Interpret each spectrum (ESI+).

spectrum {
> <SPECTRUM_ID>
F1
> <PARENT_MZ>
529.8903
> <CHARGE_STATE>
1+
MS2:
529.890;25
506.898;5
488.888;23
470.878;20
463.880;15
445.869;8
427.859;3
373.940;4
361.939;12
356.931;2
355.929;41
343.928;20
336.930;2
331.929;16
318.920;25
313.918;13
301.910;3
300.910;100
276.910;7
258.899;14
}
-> Likely inorganic or metal-containing ion. Retention time: 10 s.

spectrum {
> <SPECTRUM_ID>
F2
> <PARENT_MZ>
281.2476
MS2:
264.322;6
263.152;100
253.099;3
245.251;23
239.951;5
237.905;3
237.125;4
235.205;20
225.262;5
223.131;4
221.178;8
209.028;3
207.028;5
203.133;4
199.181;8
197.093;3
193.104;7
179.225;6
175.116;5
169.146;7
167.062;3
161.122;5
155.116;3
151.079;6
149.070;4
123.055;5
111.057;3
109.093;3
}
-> The ion is C18H33O2+. A better scan would help confirm this. Much of the strong signal is not assigned to this ion. Retention time: 75 s.

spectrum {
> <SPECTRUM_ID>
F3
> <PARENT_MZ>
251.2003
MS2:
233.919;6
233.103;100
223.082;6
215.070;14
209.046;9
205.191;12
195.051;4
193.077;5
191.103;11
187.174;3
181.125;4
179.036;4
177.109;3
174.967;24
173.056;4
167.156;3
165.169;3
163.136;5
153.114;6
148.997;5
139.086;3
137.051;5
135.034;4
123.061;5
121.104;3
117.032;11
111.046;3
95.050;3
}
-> The ion is C16H27O2+. A better scan would help confirm this. Much of the strong signal is not assigned to this ion. Retention time: 60 s.

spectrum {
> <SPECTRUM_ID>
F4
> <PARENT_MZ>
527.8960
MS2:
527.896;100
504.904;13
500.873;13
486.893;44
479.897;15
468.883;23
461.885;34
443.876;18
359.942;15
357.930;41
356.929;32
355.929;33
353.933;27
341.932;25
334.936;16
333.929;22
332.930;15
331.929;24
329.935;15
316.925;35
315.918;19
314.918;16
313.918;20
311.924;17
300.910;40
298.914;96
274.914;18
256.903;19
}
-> Likely inorganic or metal-containing ion. Retention time: 12 s.

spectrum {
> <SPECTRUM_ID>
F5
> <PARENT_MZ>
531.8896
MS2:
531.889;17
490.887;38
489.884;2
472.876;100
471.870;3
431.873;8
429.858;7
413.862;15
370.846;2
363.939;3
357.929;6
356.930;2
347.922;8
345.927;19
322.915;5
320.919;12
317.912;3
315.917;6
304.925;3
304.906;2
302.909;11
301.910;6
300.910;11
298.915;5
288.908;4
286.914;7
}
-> Likely inorganic or metal-containing ion. Retention time: 10 s.

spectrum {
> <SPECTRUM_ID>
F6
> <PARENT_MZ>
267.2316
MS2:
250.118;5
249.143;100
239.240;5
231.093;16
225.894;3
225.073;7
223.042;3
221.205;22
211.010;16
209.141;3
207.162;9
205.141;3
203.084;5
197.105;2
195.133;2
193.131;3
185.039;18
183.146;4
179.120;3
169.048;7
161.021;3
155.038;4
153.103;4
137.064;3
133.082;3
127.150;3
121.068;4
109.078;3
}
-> Tentative composition C17H31O2+. A better scan would help confirm this. Much of the strong signal is not assigned to this ion. Retention time: 65 s.

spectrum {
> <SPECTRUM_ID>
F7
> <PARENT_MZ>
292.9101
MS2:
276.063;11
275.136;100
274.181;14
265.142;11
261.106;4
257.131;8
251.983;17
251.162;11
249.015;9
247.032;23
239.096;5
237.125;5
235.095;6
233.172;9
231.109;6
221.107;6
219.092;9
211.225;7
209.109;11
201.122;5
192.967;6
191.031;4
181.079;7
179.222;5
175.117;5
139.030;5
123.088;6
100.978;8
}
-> Likely inorganic or metal-containing ion. A better scan would help confirm this. Retention time: 13 s.

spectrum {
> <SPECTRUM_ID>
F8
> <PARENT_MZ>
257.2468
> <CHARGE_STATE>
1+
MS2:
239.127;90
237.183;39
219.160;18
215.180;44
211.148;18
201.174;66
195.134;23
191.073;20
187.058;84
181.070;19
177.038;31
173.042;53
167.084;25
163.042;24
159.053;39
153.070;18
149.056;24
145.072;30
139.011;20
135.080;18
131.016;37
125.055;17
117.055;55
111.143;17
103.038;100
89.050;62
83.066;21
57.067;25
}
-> Unassigned. Retention time: 6 s.

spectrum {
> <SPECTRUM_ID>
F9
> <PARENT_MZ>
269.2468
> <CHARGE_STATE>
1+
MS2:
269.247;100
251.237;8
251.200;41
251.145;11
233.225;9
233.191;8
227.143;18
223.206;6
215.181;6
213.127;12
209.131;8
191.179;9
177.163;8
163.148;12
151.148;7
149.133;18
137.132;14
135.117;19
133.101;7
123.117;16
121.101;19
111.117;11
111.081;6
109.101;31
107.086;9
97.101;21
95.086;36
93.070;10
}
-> C17H33O2+; most likely C17H32O2 as [M+H]+. No structure assigned. Retention time: 33 s.
Fragment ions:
93.070 C7H9+ (C10H24O2 lost)
95.086 C7H11+ (C10H22O2 lost)
97.101 C7H13+ (C10H20O2 lost)
107.086 C8H11+ (C9H22O2 lost)
109.101 C8H13+ (C9H20O2 lost)
111.081 C7H11O+ (C10H22O lost)
111.117 C8H15+ (C9H18O2 lost)
121.101 C9H13+ (C8H20O2 lost)
123.117 C9H15+ (C8H18O2 lost)
133.101 C10H13+ (C7H20O2 lost)
135.117 C10H15+ (C7H18O2 lost)
137.132 C10H17+ (C7H16O2 lost)
151.148 C11H19+ (C6H14O2 lost)
191.179 C14H23+ (C3H10O2 lost)
223.206 C15H27O+ (C2H6O lost)
251.237 C17H31O+ (H2O lost)
269.247 C17H33O2+ (precursor)

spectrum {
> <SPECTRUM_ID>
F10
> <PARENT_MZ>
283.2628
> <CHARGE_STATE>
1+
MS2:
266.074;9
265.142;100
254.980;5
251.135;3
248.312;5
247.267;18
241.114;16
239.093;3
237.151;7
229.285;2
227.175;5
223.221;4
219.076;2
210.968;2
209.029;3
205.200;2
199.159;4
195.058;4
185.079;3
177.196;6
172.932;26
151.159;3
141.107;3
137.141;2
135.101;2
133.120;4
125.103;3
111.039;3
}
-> Tentative composition C18H35O2+. A better scan would help confirm this. Much of the strong signal is not assigned to this ion. Retention time: 42 s.

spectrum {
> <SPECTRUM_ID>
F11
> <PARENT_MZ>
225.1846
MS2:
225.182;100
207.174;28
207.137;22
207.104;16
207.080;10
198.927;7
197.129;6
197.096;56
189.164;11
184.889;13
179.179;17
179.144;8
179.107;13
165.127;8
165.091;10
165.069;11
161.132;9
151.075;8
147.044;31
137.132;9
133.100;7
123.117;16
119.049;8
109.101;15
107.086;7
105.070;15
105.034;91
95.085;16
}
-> C14H25O2+; most likely C14H24O2 as [M+H]+. No structure assigned. Retention time: 60 s.

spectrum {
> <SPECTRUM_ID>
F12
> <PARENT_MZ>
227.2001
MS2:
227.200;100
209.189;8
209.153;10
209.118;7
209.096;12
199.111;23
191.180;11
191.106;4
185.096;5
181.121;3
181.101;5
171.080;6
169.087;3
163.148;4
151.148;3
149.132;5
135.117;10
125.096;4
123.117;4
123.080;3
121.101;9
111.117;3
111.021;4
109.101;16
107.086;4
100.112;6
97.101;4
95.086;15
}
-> C14H27O2+; most likely C14H26O2 as [M+H]+. No structure assigned. Retention time: 44 s.

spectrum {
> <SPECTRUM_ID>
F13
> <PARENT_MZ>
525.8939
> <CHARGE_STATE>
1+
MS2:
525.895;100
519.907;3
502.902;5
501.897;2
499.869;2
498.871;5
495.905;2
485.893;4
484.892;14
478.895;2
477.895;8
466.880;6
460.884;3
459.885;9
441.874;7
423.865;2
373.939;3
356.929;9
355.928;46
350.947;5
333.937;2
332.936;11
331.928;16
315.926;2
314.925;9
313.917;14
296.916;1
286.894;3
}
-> Likely inorganic or metal-containing ion. Retention time: 6 s.

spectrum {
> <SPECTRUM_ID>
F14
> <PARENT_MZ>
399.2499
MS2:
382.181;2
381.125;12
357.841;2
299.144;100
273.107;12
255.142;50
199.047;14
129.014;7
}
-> The ion is C18H40O7P+. A better scan would help confirm this. Much of the strong signal is not assigned to this ion. Retention time: 33 s.

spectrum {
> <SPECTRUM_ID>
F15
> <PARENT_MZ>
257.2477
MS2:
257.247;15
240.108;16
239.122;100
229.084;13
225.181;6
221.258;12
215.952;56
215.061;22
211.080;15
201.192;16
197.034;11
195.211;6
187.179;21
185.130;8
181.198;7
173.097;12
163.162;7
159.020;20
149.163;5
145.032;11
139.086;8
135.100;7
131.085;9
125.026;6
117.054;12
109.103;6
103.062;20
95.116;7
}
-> Tentative composition C16H33O2+. A better scan would help confirm this. Much of the strong signal is not assigned to this ion. Retention time: 72 s.

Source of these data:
Species: Homo sapiens
Mass spectrometer: LTQ Orbitrap Velos
Extract: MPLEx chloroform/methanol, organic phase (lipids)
Strain: Calu-3
Material: cultured lung cells, lipid extract
Method: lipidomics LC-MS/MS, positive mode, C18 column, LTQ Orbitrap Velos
Time: 0 h
Treatment: pandemic H1N1 influenza virus (Cal04)
Project: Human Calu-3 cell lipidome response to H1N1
Keywords: omics, lipidomics, H7N9
